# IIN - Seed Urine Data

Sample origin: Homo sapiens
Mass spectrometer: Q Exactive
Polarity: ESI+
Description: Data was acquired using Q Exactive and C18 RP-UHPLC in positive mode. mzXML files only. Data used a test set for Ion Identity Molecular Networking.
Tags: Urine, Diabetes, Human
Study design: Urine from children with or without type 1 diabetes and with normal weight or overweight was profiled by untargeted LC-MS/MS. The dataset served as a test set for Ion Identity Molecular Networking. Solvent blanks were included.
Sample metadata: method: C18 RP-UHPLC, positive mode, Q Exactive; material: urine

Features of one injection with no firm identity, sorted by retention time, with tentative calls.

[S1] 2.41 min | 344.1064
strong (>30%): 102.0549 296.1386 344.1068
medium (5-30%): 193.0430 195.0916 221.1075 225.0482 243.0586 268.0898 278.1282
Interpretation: Likely calcium adduct ion: CaC15H25O4Cl+. Estimated probability 0.51.

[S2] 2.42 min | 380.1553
strong (>30%): 93.0699 [C7H9+] 95.0854 [C7H11+] 107.0855 [C8H11+] 123.0804 [C8H11O+] 141.0909 [C8H13O2+] 149.0961 [C10H13O+] 151.0754 [C9H11O2+] 167.1066 [C10H15O2+] 169.0860 [C9H13O3+] 187.0965 [C9H15O4+]
Interpretation: Ion C15H26NO10+, likely [M+NH4]+ of C15H22O10; structure open. Estimated probability 0.88.

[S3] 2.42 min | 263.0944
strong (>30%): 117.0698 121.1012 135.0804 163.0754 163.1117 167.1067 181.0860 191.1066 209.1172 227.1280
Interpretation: By mass alone: 135.0804 C9H11O+, 121.1012 C9H13+, 117.0698 C9H9+.

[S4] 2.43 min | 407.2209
strong (>30%): 85.0285 [C4H5O2+] 227.1279 [C12H19O4+]
medium (5-30%): 60.0812 [C3H10N+] 125.0961 [C8H13O+] 130.0863 [C6H12NO2+] 135.1168 [C10H15+] 143.1066 [C8H15O2+] 144.1019 [C7H14NO2+] 349.1834
weak (<5%): 153.1274
Interpretation: Ion C18H35N2O6S+, likely [M+H]+ of C18H34N2O6S; structure open. Estimated probability 0.90.
Structure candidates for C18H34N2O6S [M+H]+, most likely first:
  CCCCCC(CC(=O)OC(CC(=O)[O-])C[N+](C)(C)C)SCC(N)C(=O)O (in silico) 0.19
  something else 0.81

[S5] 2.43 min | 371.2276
strong (>30%): 89.0597 [C4H9O2+ (piece *CCOCCO)] 133.0859 [C6H13O3+ (piece *CCOCCOCCO)]
medium (5-30%): 99.0440 [C5H7O2+] 177.1124 [C8H17O4+ (piece *CCOCCOCCOCCO)]
weak (<5%): 87.0441 [C4H7O2+] 237.1022
Interpretation: Likely Octaethylene glycol, OCCOCCOCCOCCOCCOCCOCCOCCO (C16H34O9, [M+H]+). Class: Organooxygen compounds. Estimated probability 0.90.
Structure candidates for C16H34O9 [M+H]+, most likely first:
  Octaethylene glycol, OCCOCCOCCOCCOCCOCCOCCOCCO 0.90
  something else 0.10

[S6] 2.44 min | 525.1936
strong (>30%): 216.0882 [C10H10N5O+] 300.1085 393.1519 [C16H21N6O6+]
medium (5-30%): 204.0881 [C9H10N5O+] 230.1037 [C11H12N5O+] 240.0880 [C12H10N5O+] 268.0826 301.1109 361.1256 375.1412
Interpretation: [M+H]+ of C21H28N6O10; best candidate, uncertain: COC(=O)NC(C(=O)OC)C(O)Cc1c(C)nc2n(C)c3c(ncn3C3OC(CO)C(O)C3O)c(=O)n12. Class: Purine nucleosides. Estimated probability 0.59.
Structure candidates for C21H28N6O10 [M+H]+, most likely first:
  COC(=O)NC(C(=O)OC)C(O)Cc1c(C)nc2n(C)c3c(ncn3C3OC(CO)C(O)C3O)c(=O)n12 0.59
  something else 0.41

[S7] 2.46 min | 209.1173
strong (>30%): 105.0335 [C7H5O+] 131.0855 [C10H11+ loss of C2H6O3] 149.0961 [C10H13O+ loss of C2H4O2] 162.1278 190.1226 191.1064 [C12H15O2+ loss of H2O]
medium (5-30%): 107.0855 [C8H11+] 145.1013 [C11H13+ loss of CH2O2 + H2O] 163.1116 [C11H15O+ loss of CH2O2] 209.1169 [C12H17O3+ (precursor)]
Interpretation: Composition C12H17O3+; not identified further. Estimated probability 1.00.

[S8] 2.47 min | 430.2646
strong (>30%): 85.0285 [C4H5O2+] 89.0597 [C4H9O2+] 103.0389 [C4H7O3+] 133.0859 [C6H13O3+]
medium (5-30%): 87.0441 [C4H7O2+] 147.0651 [C6H11O4+] 177.1124 [C8H17O4+] 251.1274 344.0884 385.2066 [C16H33O10+ loss of C2H7N]
Interpretation: Ion C18H40NO10+, likely [M+NH4]+ of C18H36O10; structure open. Estimated probability 0.89.
Structure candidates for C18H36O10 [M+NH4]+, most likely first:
  CCOC(=O)COCCOCCOCCOCCOCCOCCOCCO 0.35
  COC(=O)CCOCCOCCOCCOCCOCCOCCOCCO 0.13
  something else 0.52

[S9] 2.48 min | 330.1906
strong (>30%): 85.0285 [C4H5O2+] 123.0804 [C8H11O+] 151.0754 [C9H11O2+] 330.1908 [C16H28NO6+ (precursor)]
medium (5-30%): 60.0812 [C3H10N+] 81.0700 [C6H9+] 95.0855 [C7H11+] 169.0860 [C9H13O3+] 253.1068 [C13H17O5+ loss of C3H11NO]
weak (<5%): 144.1019 [C7H14NO2+]
Interpretation: Ion C16H28NO6+, likely [M+H]+ of C16H27NO6; structure open. Class: Fatty Acyls. Estimated probability 0.97.

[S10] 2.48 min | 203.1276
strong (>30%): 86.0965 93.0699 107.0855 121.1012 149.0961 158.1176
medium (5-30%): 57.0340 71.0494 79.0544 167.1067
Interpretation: Neutral losses: 2 H2O to 167.1067, 3 H2O to 149.0961. By mass alone: 158.1176 C8H16NO2+, 86.0965 C5H12N+, 71.0494 C4H7O+, 57.0340 C3H5O+. Possible markers: 86.0965 (leucine or isoleucine immonium).

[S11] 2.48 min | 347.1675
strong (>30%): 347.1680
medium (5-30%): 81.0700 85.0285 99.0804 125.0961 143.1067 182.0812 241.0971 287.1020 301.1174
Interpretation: Composition C14H28NaO8+; not identified further. Another ion of the same compound would help confirm this.

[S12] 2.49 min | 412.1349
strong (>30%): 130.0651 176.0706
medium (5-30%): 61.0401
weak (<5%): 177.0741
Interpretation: Tentative formulas, best first: C17H22N3O9+ (score 0.89, explains 100%). Top candidate: [M+H]+ of C17H21N3O9. If C17H22N3O9+: fragments: 176.0706 C10H10NO2+, 130.0651 C9H8N+.

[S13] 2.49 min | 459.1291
strong (>30%): 182.0495 [C6H8N5S+] 208.0288 [C7H6N5OS+] 327.0867 [C11H15N6O4S+ (piece *n1cnc2c(NC(=O)NC(C(=O)O)C(C)O)nc(SC)nc21)]
medium (5-30%): 103.0389 [C4H7O3+ (piece *C(C(=O)O)C(C)O)]
weak (<5%): 209.0316
Interpretation: Likely CSc1nc(NC(=O)NC(C(=O)O)C(C)O)c2ncn(C3OC(CO)C(O)C3O)c2n1 (C16H22N6O8S, [M+H]+). Class: Purine nucleosides. Estimated probability 0.74.
Structure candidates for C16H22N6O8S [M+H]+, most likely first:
  CSc1nc(NC(=O)NC(C(=O)O)C(C)O)c2ncn(C3OC(CO)C(O)C3O)c2n1 0.74
  something else 0.26

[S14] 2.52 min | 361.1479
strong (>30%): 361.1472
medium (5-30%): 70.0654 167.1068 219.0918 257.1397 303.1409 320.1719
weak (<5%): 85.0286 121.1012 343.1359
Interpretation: By mass alone: 121.1012 C9H13+, 85.0286 C4H5O2+, 70.0654 C4H8N+. Possible markers: 70.0654 (proline immonium).

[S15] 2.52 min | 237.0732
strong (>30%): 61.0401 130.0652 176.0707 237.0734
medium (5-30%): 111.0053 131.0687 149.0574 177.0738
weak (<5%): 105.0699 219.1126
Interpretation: Best ion formula, uncertain: C10H14NaO5+. Some main peaks are unassigned, so the spectrum may be mixed.

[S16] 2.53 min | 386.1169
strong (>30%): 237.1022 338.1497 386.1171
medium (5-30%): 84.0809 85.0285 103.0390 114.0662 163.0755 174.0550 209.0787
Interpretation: Tentative formulas, best first: C19H20N3O4S+ (score 0.80, explains 100%). Top candidate: [M+H]+ of C19H19N3O4S. If C19H20N3O4S+: peaks explained: 338.1497 C19H20N3O3+, 237.1022 C15H13N2O+, 174.0550 C10H8NO2+, 163.0755 C10H11O2+, 114.0662 C4H8N3O+, 103.0390 C4H7O3+, 85.0285 C4H5O2+, 84.0809 C5H10N+.

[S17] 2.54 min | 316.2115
strong (>30%): 85.0285 [C4H5O2+] 109.1012 [C8H13+] 316.2116 [C16H30NO5+ (precursor)]
medium (5-30%): 60.0812 [C3H10N+] 127.1117 [C8H15O+] 137.0961 [C9H13O+] 155.1065 [C9H15O2+] 173.1172 [C9H17O3+]
weak (<5%): 110.1044 144.1019
Interpretation: A weak lead: CAR 9:1;O, C16H29NO5, [M+H]+. Estimated probability 0.69.

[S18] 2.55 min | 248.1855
strong (>30%): 60.0448 [C2H6NO+] 194.1540 [C12H20NO+ loss of 3 H2O] 212.1646 [C12H22NO2+ loss of 2 H2O] 230.1751 [C12H24NO3+ loss of H2O] 248.1856 [C12H26NO4+ (precursor)]
medium (5-30%): 67.0546 [C5H7+] 81.0700 [C6H9+] 95.0855 [C7H11+] 123.0804 [C8H11O+] 182.1540 [C11H20NO+ loss of CH6O3]
Interpretation: A weak lead: SPB 12:1;O4, C12H25NO4, [M+H]+. Estimated probability 0.55.

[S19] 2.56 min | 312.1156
strong (>30%): 221.1075 [C15H13N2+ loss of C2H5NOS] 264.1493 [C17H18N3+ loss of OS] 312.1159 [C17H18N3OS+ (precursor)]
medium (5-30%): 70.0654 [C4H8N+] 114.0662 [C4H8N3O+] 195.0916 [C13H11N2+] 265.1524
weak (<5%): 222.1108 269.0739
Interpretation: Tentatively 6-piperazin-1-ylbenzo[b][1,4]benzothiazepine 11-oxide, O=S1c2ccccc2N=C(N2CCNCC2)c2ccccc21 or a related isomer (C17H17N3OS, [M+H]+). Class: Benzothiazepines. Estimated probability 0.53.
Structure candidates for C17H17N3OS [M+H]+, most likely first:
  6-piperazin-1-ylbenzo[b][1,4]benzothiazepine 11-oxide, O=S1c2ccccc2N=C(N2CCNCC2)c2ccccc21 0.45
  something else 0.55

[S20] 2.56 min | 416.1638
strong (>30%): 237.1023 [C15H13N2O+] 368.1971 [C21H26N3O3+ loss of OS]
medium (5-30%): 158.1176 [C8H16NO2+] 238.1057 263.1175 [C17H15N2O+] 285.0687 [C15H13N2O2S+] 416.1638 [C21H26N3O4S+ (precursor)]
weak (<5%): 103.0390 223.0970 369.2004
Interpretation: [M+H]+ of C21H25N3O4S; best candidate, uncertain: O=S1c2cc(O)ccc2N=C(N2CCN(CCOCCO)CC2)c2ccccc21. Class: Benzothiazepines. Estimated probability 0.54.
Structure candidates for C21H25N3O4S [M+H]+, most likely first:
  O=S1c2cc(O)ccc2N=C(N2CCN(CCOCCO)CC2)c2ccccc21 0.54
  O=S1c2ccccc2N=C(N2CCN(CCOCCO)CC2)c2cc(O)ccc21 (in silico) 0.03
  something else 0.43

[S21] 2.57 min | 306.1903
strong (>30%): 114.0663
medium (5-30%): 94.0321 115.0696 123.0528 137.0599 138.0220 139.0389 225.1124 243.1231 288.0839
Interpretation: Best ion formula, uncertain: C14H28NO6+. The call may need more than this one scan.

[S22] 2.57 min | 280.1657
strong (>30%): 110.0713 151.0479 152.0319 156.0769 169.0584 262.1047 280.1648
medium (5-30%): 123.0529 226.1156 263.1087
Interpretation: Ion C14H22N3O3+, likely [M+H]+ of C14H21N3O3; structure open.

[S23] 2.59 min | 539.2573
strong (>30%): 279.1312 [C12H20N2NaO4+] 283.1147
medium (5-30%): 130.0499 [C5H8NO3+] 137.0598 [C8H9O2+] 147.0764 [C5H11N2O3+] 257.1494 [C12H21N2O4+]
weak (<5%): 109.0648 129.0658 [C5H9N2O2+] 284.1182
Interpretation: Ion C24H40N2NaO10+, likely [M+Na]+ of C24H40N2O10; structure open. Class: Carboxylic acids and derivatives. Estimated probability 0.76.

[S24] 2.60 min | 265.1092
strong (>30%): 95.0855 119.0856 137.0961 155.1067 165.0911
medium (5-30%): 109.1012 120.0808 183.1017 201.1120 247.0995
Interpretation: Tentative formulas, best first: C11H21O5S+ (score 0.71, explains 84%). Top candidate: [M+H]+ of C11H20O5S. If C11H21O5S+: fragments: 247.0995 C11H19O4S+, 201.1120 C10H17O4+, 183.1017 C10H15O3+, 165.0911 C10H13O2+, 155.1067 C9H15O2+, 137.0961 C9H13O+, 119.0856 C9H11+, 109.1012 C8H13+, 95.0855 C7H11+. Neutral losses: H2O to 247.0995.

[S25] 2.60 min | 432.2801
strong (>30%): 89.0597 [C4H9O2+ (piece *CCOCCO)] 133.0859 [C6H13O3+ (piece *CCOCCOCCO)]
medium (5-30%): 87.0441 [C4H7O2+] 177.1122 [C8H17O4+ (piece *CCOCCOCCOCCO)] 415.2538 [C18H39O10+ loss of NH3]
weak (<5%): 237.1023
Interpretation: Likely Nonaethylene glycol, OCCOCCOCCOCCOCCOCCOCCOCCOCCO (C18H38O10, [M+NH4]+). Class: Organooxygen compounds. Estimated probability 0.88.
Structure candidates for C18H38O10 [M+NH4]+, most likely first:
  Nonaethylene glycol, OCCOCCOCCOCCOCCOCCOCCOCCOCCO 0.88
  something else 0.12

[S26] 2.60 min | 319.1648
strong (>30%): 85.0285 [C4H5O2+ acylcarnitine marker] 130.0651 [C9H8N+ indolylmethyl (quinolinium)] 319.1649 [C17H23N2O4+ (precursor)]
medium (5-30%): 60.0812 [C3H10N+ protonated trimethylamine] 77.0057 94.0321 144.1019 [C7H14NO2+ (piece *C(CC(=O)[O-])C[N+](C)(C)C)] 176.0706 [C10H10NO2+ (piece *OC(=O)Cc1c[nH]c2ccccc12)] 260.0916 [C14H14NO4+ loss of C3H9N] 279.1311
Interpretation: Likely C[N+](C)(C)CC(CC(=O)[O-])OC(=O)Cc1c[nH]c2ccccc12 (C17H22N2O4, [M+H]+). Estimated probability 0.72.
Structure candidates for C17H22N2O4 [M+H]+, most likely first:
  C[N+](C)(C)CC(CC(=O)[O-])OC(=O)Cc1c[nH]c2ccccc12 0.72
  something else 0.28

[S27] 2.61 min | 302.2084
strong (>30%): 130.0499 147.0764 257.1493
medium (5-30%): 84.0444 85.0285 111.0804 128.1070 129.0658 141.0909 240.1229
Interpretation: By mass alone: 147.0764 C5H11N2O3+, 141.0909 C8H13O2+, 130.0499 C5H8NO3+, 129.0658 C5H9N2O2+, 128.1070 C7H14NO+, 111.0804 C7H11O+, 85.0285 C4H5O2+, 84.0444 C4H6NO+. Possible markers: 84.0444 (glutamate or glutamine fragment).

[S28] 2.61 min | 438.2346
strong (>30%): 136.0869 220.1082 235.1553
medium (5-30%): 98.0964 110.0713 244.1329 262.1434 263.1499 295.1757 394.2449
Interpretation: Tentative formulas, best first: C20H32N5O6+ (score 0.19, explains 100%). Neutral losses: CO2 to 394.2449, C8H13NO5 to 235.1553. By mass alone: 136.0869 C7H10N3+, 110.0713 C5H8N3+, 98.0964 C6H12N+. Possible markers: 110.0713 (histidine immonium).

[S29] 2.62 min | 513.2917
strong (>30%): 129.0658 [C5H9N2O2+] 130.0499 [C5H8NO3+] 147.0764 [C5H11N2O3+] 257.1495 [C12H21N2O4+]
medium (5-30%): 83.0856 [C6H11+] 84.0445 [C4H6NO+] 101.0710 [C4H9N2O+] 111.0804 [C7H11O+] 128.1070 [C7H14NO+] 240.1230 [C12H18NO4+]
Interpretation: Best ion formula, uncertain: C24H41N4O8+. Estimated probability 0.89.

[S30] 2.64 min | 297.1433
strong (>30%): 150.0914 [C9H12NO+] 255.1339 [C12H19N2O4+ loss of C2H2O]
medium (5-30%): 84.0809 [C5H10N+] 114.0662 130.0499 [C5H8NO3+] 192.1020 [C11H14NO2+] 213.1234 [C10H17N2O3+ loss of C4H4O2] 236.1757 237.1236 [C12H17N2O3+ loss of C2H4O2] 297.1448 [C14H21N2O5+ (precursor)]
Interpretation: Best ion formula, uncertain: C14H21N2O5+. Estimated probability 0.51.

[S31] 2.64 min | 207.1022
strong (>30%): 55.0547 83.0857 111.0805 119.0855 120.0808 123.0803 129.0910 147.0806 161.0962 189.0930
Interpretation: Neutral losses: H2O to 189.0930, CH2O2 to 161.0962, C2H4O2 to 147.0806. By mass alone: 129.0910 C7H13O2+, 123.0803 C8H11O+, 119.0855 C9H11+, 111.0805 C7H11O+, 83.0857 C6H11+, 55.0547 C4H7+.

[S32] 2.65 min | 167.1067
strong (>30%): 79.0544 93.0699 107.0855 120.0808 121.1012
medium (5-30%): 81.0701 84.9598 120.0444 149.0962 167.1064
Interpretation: Tentative formulas, best first: C10H15O2+ (score 0.92, explains 76%). If C10H15O2+: fragment formulas: 149.0962 C10H13O+, 121.1012 C9H13+, 107.0855 C8H11+, 93.0699 C7H9+, 81.0701 C6H9+, 79.0544 C6H7+. Neutral losses: H2O to 149.0962, CH2O2 to 121.1012, C2H4O2 to 107.0855.

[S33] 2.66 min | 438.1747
strong (>30%): 183.1170 [C14H15+] 244.1332 [C15H18NO2+] 262.1437 [C15H20NO3+]
medium (5-30%): 91.0542 [C7H7+] 171.0806 [C12H11O+] 209.1172 [C12H17O3+] 220.1084 [C13H16O3+•] 226.1228 [C15H16NO+] 227.1281 [C12H19O4+] 235.1552
Interpretation: Ion C21H28NO9+, likely [M+H]+ of C21H27NO9; structure open. Class: Organooxygen compounds. Estimated probability 0.81.

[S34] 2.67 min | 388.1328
strong (>30%): 89.0598 223.0867 [C14H11N2O+] 235.0865 [C15H11N2O+] 237.1022 [C15H13N2O+] 259.0533 [C13H11N2O2S+] 388.1326 [C19H22N3O4S+ (precursor)]
medium (5-30%): 210.0788 211.0855 213.0657 [C12H9N2O2+] 221.1075 [C15H13N2+]
Interpretation: Best ion formula, uncertain: C19H22N3O4S+. Estimated probability 0.53.
